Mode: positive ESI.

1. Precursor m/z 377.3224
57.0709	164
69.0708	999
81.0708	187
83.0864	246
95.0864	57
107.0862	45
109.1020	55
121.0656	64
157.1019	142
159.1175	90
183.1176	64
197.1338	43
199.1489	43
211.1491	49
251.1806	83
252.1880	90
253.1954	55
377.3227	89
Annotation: Fragments with one fitting formula: 159.1175 C12H15+, 157.1019 C12H13+, 121.0656 C8H9O+, 109.1020 C8H13+. tR 7.4 min.

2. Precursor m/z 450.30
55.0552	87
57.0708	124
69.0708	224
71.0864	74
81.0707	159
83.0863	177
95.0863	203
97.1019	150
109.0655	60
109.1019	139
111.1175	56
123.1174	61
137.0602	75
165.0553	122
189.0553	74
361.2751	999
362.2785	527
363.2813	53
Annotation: Fragments with one fitting formula: 137.0602 C8H9O2+, 111.1175 C8H15+, 109.1019 C8H13+, 109.0655 C7H9O+, 97.1019 C7H13+, 95.0863 C7H11+, 83.0863 C6H11+, 81.0707 C6H9+. tR 7.4 min.

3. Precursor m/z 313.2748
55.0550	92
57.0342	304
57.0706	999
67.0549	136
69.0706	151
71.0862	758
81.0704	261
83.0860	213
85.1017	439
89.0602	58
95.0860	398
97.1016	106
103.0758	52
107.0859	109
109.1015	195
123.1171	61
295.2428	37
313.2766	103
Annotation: Fragments with one fitting formula: 109.1015 C8H13+, 107.0859 C8H11+, 103.0758 C5H11O2+, 97.1016 C7H13+, 95.0860 C7H11+, 89.0602 C4H9O2+, 85.1017 C6H13+, 83.0860 C6H11+, 81.0704 C6H9+, 71.0862 C5H11+, 69.0706 C5H9+, 67.0549 C5H7+, 57.0706 C4H9+, 57.0342 C3H5O+, 55.0550 C4H7+. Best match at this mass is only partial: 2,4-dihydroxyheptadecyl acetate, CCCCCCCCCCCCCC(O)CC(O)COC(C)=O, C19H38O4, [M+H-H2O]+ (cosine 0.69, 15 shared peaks). tR 7.4 min.

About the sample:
Species: Euphorbiaceae
Acquired on: Q-Exactive Plus
Preparation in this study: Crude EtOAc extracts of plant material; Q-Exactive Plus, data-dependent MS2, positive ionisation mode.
Material: plant crude extract
Extract: ethyl acetate
Method: Q-Exactive Plus, ddMS2, positive mode
Setting: New Caledonia
Data set: New Caledonian Euphorbiaceae part1
